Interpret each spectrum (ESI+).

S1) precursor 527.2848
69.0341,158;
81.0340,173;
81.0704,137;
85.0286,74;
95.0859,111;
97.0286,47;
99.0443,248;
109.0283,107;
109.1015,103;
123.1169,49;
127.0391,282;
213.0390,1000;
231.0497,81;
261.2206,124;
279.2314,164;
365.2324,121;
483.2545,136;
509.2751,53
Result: Ion formula probably C27H43O10+. A better scan would help confirm this. Estimated probability 0.61. tR 5.6 min.
Peak formulas, by exact mass: 69.0341 C4H5O+ | 81.0340 C5H5O+ | 81.0704 C6H9+ | 85.0286 C4H5O2+ | 95.0859 C7H11+ | 97.0286 C5H5O2+ | 99.0443 C5H7O2+ | 109.0283 C6H5O2+ | 109.1015 C8H13+ | 123.1169 C9H15+ | 127.0391 C6H7O3+ | 213.0390 C9H9O6+ | 231.0497 C9H11O7+ | 261.2206 C18H29O+ | 279.2314 C18H31O2+ | 365.2324 C21H33O5+ (loss of C6H10O5) | 509.2751 C27H41O9+ (loss of H2O)

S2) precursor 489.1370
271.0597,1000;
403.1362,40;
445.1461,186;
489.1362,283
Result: Ion formula probably C24H25O11+. A better scan would help confirm this. Estimated probability 0.72. tR 5.6 min.
Peak formulas, by exact mass: 271.0597 C15H11O5+ | 489.1362 precursor

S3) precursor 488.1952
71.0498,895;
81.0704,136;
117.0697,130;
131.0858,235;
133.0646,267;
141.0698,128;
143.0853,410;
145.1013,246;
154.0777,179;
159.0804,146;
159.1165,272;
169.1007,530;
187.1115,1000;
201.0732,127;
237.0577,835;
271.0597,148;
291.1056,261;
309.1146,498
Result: Candidate ion formulas, none certain: C22H34NO9S+ 0.52; C25H30NO9+ 0.08. Under C22H34NO9S+: fragments: 237.0577 C12H13O3S+, 201.0732 C13H13S+, 187.1115 C13H15O+, 169.1007 C13H13+, 159.1165 C12H15+, 159.0804 C11H11O+, 145.1013 C11H13+, 143.0853 C11H11+, 141.0698 C11H9+, 133.0646 C9H9O+, 131.0858 C10H11+, 117.0697 C9H9+, 81.0704 C6H9+, 71.0498 C4H7O+. tR 5.6 min.

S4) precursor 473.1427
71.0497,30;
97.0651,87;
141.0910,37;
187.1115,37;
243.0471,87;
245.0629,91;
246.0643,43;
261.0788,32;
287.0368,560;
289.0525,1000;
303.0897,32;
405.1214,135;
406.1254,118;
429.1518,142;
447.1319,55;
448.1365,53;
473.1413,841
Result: C22H26NaO10+; most likely C22H26O10 as [M+Na]+. No structure assigned. Estimated probability 0.86. tR 5.6 min.
Peak formulas, by exact mass: 97.0651 C6H9O+ | 243.0471 C8H12NaO7+ | 245.0629 C8H14NaO7+ | 287.0368 C9H12NaO9+ (loss of C13H14O) | 289.0525 C9H14NaO9+ (loss of C13H12O) | 405.1214 C20H21O9+ (loss of C2H5NaO) | 429.1518 C21H26NaO8+ (loss of CO2) | 473.1413 precursor

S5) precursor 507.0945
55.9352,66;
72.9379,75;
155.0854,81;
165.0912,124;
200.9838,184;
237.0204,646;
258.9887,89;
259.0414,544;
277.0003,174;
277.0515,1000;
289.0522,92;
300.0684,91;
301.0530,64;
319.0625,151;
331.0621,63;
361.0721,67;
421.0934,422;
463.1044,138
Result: Candidate ion formulas, none certain: C14H23N2O18+ 0.15. Mass differences fit CO2 to 463.1044, C3H2O3 to 421.0934. By mass alone: 155.0854 C12H11+. tR 5.7 min.

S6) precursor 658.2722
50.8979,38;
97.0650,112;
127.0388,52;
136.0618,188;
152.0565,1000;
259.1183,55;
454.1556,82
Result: Candidate ion formulas, none certain: C30H44NO15+ 0.34. tR 5.7 min.

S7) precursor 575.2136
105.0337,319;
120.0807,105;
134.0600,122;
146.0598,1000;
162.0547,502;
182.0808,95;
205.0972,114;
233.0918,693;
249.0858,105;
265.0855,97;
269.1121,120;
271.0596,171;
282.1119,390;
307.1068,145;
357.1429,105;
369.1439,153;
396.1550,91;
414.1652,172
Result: By mass alone: 120.0807 C8H10N+. tR 5.7 min.

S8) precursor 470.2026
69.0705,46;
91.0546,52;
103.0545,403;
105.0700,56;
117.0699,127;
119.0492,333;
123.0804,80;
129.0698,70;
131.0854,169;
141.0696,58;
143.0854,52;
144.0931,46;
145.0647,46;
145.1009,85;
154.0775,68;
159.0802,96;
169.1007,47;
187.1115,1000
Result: Ion formula probably C22H32NO10+. Estimated probability 0.53. tR 5.8 min.
Peak formulas, by exact mass: 69.0705 C5H9+ | 91.0546 C7H7+ | 103.0545 C8H7+ | 105.0700 C8H9+ | 117.0699 C9H9+ | 119.0492 C8H7O+ | 123.0804 C8H11O+ | 129.0698 C10H9+ | 131.0854 C10H11+ | 141.0696 C11H9+ | 143.0854 C11H11+ | 145.0647 C10H9O+ | 145.1009 C11H13+ | 159.0802 C11H11O+ | 169.1007 C13H13+ | 187.1115 C13H15O+

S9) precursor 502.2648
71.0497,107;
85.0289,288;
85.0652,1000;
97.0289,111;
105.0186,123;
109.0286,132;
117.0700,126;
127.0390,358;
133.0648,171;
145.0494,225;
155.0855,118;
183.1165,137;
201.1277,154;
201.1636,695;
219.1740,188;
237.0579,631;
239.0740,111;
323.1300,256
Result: Ion formula probably C24H40NO10+. Estimated probability 0.57. tR 5.8 min.
Peak formulas, by exact mass: 71.0497 C4H7O+ | 85.0289 C4H5O2+ | 85.0652 C5H9O+ | 97.0289 C5H5O2+ | 105.0186 C3H5O4+ | 109.0286 C6H5O2+ | 117.0700 C9H9+ | 127.0390 C6H7O3+ | 133.0648 C9H9O+ | 145.0494 C6H9O4+ | 155.0855 C12H11+ | 183.1165 C14H15+ | 201.1277 C14H17O+ | 201.1636 C15H21+ | 219.1740 C15H23O+

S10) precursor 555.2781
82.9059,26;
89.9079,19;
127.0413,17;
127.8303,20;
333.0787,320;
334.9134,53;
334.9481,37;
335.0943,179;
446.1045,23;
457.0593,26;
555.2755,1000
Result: C26H44NaO11+; most likely C26H44O11 as [M+Na]+. No structure assigned. A better scan would help confirm this. Estimated probability 0.91. tR 5.8 min.
Peak formulas, by exact mass: 333.0787 C11H18NaO10+ | 335.0943 C11H20NaO10+ | 555.2755 precursor

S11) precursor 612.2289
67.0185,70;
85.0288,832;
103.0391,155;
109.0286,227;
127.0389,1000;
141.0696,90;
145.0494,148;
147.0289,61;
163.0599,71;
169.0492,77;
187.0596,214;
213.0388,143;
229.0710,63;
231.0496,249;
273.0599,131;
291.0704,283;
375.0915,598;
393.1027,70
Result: C28H38NO14+; most likely C28H34O14 as [M+NH4]+. No structure assigned. Estimated probability 0.74. tR 5.8 min.
Peak formulas, by exact mass: 67.0185 C4H3O+ | 85.0288 C4H5O2+ | 103.0391 C4H7O3+ | 109.0286 C6H5O2+ | 127.0389 C6H7O3+ | 141.0696 C11H9+ | 145.0494 C6H9O4+ | 147.0289 C5H7O5+ | 163.0599 C6H11O5+ | 169.0492 C8H9O4+ | 187.0596 C8H11O5+ | 213.0388 C9H9O6+ | 229.0710 C10H13O6+ | 231.0496 C9H11O7+ | 273.0599 C11H13O8+ | 291.0704 C11H15O9+ | 375.0915 C15H19O11+ | 393.1027 C15H21O12+

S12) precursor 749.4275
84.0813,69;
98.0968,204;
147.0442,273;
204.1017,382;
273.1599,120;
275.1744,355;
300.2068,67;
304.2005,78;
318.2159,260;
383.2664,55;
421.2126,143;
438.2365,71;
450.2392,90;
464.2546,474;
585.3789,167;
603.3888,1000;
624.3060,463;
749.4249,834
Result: By mass alone: 98.0968 C6H12N+, 84.0813 C5H10N+. tR 5.8 min.

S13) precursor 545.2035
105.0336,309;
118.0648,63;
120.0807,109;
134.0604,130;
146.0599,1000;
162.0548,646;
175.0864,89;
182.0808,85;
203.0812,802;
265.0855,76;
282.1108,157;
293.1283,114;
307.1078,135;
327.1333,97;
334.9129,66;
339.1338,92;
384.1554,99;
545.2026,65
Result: By mass alone: 120.0807 C8H10N+, 118.0648 C8H8N+. tR 5.9 min.

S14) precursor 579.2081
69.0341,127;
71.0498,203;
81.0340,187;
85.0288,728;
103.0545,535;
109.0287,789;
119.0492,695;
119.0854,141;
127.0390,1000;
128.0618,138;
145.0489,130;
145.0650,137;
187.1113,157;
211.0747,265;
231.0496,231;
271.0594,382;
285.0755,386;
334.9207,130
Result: Ion formula probably C28H35O13+. Estimated probability 0.77. tR 5.9 min.
Peak formulas, by exact mass: 69.0341 C4H5O+ | 71.0498 C4H7O+ | 81.0340 C5H5O+ | 85.0288 C4H5O2+ | 103.0545 C8H7+ | 109.0287 C6H5O2+ | 119.0492 C8H7O+ | 119.0854 C9H11+ | 127.0390 C6H7O3+ | 128.0618 C10H8+• | 145.0489 C6H9O4+ | 145.0650 C10H9O+ | 187.1113 C13H15O+ | 211.0747 C14H11O2+ | 231.0496 C9H11O7+ | 271.0594 C15H11O5+ | 285.0755 C16H13O5+

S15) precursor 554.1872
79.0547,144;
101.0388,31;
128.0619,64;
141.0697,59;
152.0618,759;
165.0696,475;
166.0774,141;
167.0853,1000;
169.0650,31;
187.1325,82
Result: C25H32NO13+; most likely C25H28O13 as [M+NH4]+. No structure assigned. This ion alone may not settle the call. Estimated probability 0.88. tR 5.9 min.
Peak formulas, by exact mass: 79.0547 C6H7+ | 141.0697 C11H9+ | 152.0618 C12H8+• | 165.0696 C13H9+ | 166.0774 C13H10+• | 167.0853 C13H11+ | 187.1325 C10H19O3+

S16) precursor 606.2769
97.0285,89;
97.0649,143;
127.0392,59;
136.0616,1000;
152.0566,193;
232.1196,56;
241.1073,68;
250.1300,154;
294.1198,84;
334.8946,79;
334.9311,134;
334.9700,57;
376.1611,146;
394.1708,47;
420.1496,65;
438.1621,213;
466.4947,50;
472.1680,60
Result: Ion formula probably C27H44NO14+. A better scan would help confirm this. Estimated probability 0.72. tR 5.9 min.
Peak formulas, by exact mass: 97.0285 C5H5O2+ | 97.0649 C6H9O+ | 127.0392 C6H7O3+ | 152.0566 C4H10NO5+ | 232.1196 C10H18NO5+ | 241.1073 C12H17O5+ | 250.1300 C10H20NO6+ | 294.1198 C11H20NO8+ | 376.1611 C16H26NO9+ | 394.1708 C16H28NO10+ | 420.1496 C17H26NO11+ (loss of C10H18O3) | 438.1621 C17H28NO12+ (loss of C10H16O2) | 472.1680 C17H30NO14+ (loss of C10H14)

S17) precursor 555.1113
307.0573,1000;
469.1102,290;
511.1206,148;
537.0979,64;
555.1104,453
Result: Likely Biochanin A 7-(6-malonylglucoside), COc1ccc(-c2coc3cc(OC4OC(COC(=O)CC(=O)O)C(O)C(O)C4O)cc(O)c3c2=O)cc1 or a close isomer (C25H24O13, [M+Na]+). Estimated probability 0.71. tR 5.9 min.
Structure candidates for C25H24O13 [M+Na]+, most likely first: Biochanin A 7-(6-malonylglucoside), COc1ccc(-c2coc3cc(OC4OC(COC(=O)CC(=O)O)C(O)C(O)C4O)cc(O)c3c2=O)cc1: 0.11 | COc1ccc(-c2cc(=O)c3c(O)cc(OC4OC(COC(=O)CC(=O)O)C(O)C(O)C4O)cc3o2)cc1: 0.07 | something else: 0.82
Peak formulas, by exact mass: 307.0573 C16H12NaO5+ | 469.1102 C22H22NaO10+ (loss of C3H2O3) | 511.1206 C24H24NaO11+ (loss of CO2) | 537.0979 C25H22NaO12+ (loss of H2O) | 555.1104 precursor

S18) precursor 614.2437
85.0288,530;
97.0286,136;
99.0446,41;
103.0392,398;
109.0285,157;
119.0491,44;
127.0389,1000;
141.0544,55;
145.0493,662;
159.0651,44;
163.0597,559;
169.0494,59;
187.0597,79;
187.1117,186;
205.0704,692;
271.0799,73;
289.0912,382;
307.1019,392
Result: C28H40NO14+; most likely C28H36O14 as [M+NH4]+. No structure assigned. Estimated probability 0.73. tR 6.0 min.
Peak formulas, by exact mass: 85.0288 C4H5O2+ | 97.0286 C5H5O2+ | 99.0446 C5H7O2+ | 103.0392 C4H7O3+ | 109.0285 C6H5O2+ | 119.0491 C8H7O+ | 127.0389 C6H7O3+ | 141.0544 C7H9O3+ | 145.0493 C6H9O4+ | 159.0651 C7H11O4+ | 163.0597 C6H11O5+ | 169.0494 C8H9O4+ | 187.0597 C8H11O5+ | 187.1117 C13H15O+ | 205.0704 C8H13O6+ | 271.0799 C12H15O7+ | 289.0912 C12H17O8+ | 307.1019 C12H19O9+

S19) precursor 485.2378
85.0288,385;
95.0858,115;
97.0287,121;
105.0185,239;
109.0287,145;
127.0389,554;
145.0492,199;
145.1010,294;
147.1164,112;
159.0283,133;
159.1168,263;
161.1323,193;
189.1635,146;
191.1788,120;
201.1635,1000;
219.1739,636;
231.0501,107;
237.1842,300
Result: C24H37O10+; most likely C24H36O10 as [M+H]+. No structure assigned. Estimated probability 0.78. tR 6.0 min.
Peak formulas, by exact mass: 85.0288 C4H5O2+ | 95.0858 C7H11+ | 97.0287 C5H5O2+ | 105.0185 C3H5O4+ | 109.0287 C6H5O2+ | 127.0389 C6H7O3+ | 145.0492 C6H9O4+ | 145.1010 C11H13+ | 147.1164 C11H15+ | 159.0283 C6H7O5+ | 159.1168 C12H15+ | 161.1323 C12H17+ | 189.1635 C14H21+ | 191.1788 C14H23+ | 201.1635 C15H21+ | 219.1739 C15H23O+ | 231.0501 C9H11O7+ | 237.1842 C15H25O2+

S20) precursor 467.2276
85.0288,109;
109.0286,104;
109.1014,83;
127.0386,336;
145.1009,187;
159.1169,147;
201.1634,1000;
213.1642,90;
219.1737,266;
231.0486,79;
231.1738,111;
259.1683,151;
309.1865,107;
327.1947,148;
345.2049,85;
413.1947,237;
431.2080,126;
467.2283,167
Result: Ion formula probably C24H35O9+. A better scan would help confirm this. Estimated probability 0.86. tR 6.0 min.
Peak formulas, by exact mass: 85.0288 C4H5O2+ | 109.0286 C6H5O2+ | 109.1014 C8H13+ | 127.0386 C6H7O3+ | 145.1009 C11H13+ | 159.1169 C12H15+ | 201.1634 C15H21+ | 213.1642 C16H21+ | 219.1737 C15H23O+ | 231.0486 C9H11O7+ | 231.1738 C16H23O+ | 259.1683 C17H23O2+ | 309.1865 C21H25O2+ (loss of C3H10O7) | 327.1947 C21H27O3+ (loss of C3H8O6) | 345.2049 C21H29O4+ (loss of C3H6O5) | 413.1947 C24H29O6+ (loss of 3 H2O) | 431.2080 C24H31O7+ (loss of 2 H2O) | 467.2283 precursor

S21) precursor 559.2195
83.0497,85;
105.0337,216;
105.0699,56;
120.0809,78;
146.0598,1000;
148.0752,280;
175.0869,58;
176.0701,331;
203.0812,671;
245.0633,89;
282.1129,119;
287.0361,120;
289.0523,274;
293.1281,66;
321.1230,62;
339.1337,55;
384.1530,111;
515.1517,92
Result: Ion formula probably C27H36NaO11+. A better scan would help confirm this. Some main peaks are unassigned, so the spectrum may be mixed. tR 6.0 min.

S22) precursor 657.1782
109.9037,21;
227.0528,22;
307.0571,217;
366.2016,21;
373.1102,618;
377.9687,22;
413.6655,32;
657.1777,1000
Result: C30H34NaO15+; most likely C30H34O15 as [M+Na]+. No structure assigned. Estimated probability 0.72. tR 6.1 min.
Structure candidates for C30H34O15 [M+Na]+, most likely first: Linarin 4'''-acetate, COc1ccc(-c2cc(=O)c3c(O)cc(OC4OC(COC5OC(C)C(OC(C)=O)C(O)C5O)C(O)C(O)C4O)cc3o2)cc1: 0.13 | something else: 0.87
Peak formulas, by exact mass: 307.0571 C16H12NaO5+ | 657.1777 precursor

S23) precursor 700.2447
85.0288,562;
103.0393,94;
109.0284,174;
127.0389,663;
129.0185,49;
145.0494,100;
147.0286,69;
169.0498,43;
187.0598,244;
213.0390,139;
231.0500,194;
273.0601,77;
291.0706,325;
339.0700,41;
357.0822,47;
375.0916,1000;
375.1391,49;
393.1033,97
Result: Ion formula probably C31H42NO17+. Estimated probability 0.81. tR 6.1 min.
Peak formulas, by exact mass: 85.0288 C4H5O2+ | 103.0393 C4H7O3+ | 109.0284 C6H5O2+ | 127.0389 C6H7O3+ | 129.0185 C5H5O4+ | 145.0494 C6H9O4+ | 147.0286 C5H7O5+ | 169.0498 C8H9O4+ | 187.0598 C8H11O5+ | 213.0390 C9H9O6+ | 231.0500 C9H11O7+ | 273.0601 C11H13O8+ | 291.0706 C11H15O9+ | 339.0700 C15H15O9+ | 357.0822 C15H17O10+ | 375.0916 C15H19O11+ | 375.1391 C27H19O2+ | 393.1033 C15H21O12+

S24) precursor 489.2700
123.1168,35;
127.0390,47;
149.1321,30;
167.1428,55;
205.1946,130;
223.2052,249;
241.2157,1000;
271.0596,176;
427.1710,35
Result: Ion formula probably C24H41O10+. Estimated probability 0.65. tR 6.3 min.
Peak formulas, by exact mass: 127.0390 C6H7O3+ | 167.1428 C11H19O+ | 205.1946 C15H25+ | 223.2052 C15H27O+ | 241.2157 C15H29O2+

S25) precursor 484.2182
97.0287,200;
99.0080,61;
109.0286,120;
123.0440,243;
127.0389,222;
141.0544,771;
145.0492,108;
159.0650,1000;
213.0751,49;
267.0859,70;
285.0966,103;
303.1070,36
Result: Ion formula probably C23H34NO10+. Estimated probability 0.69. tR 6.5 min.
Peak formulas, by exact mass: 97.0287 C5H5O2+ | 99.0080 C4H3O3+ | 109.0286 C6H5O2+ | 123.0440 C7H7O2+ | 127.0389 C6H7O3+ | 141.0544 C7H9O3+ | 145.0492 C6H9O4+ | 159.0650 C7H11O4+ | 213.0751 C10H13O5+ | 267.0859 C13H15O6+ | 285.0966 C13H17O7+ (loss of C10H17NO3)

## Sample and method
Organism: Leucanthemum
Mass spectrometer: Orbitrap Fusion
Setting: botanical garden, adult live plants
Material: flower
Title: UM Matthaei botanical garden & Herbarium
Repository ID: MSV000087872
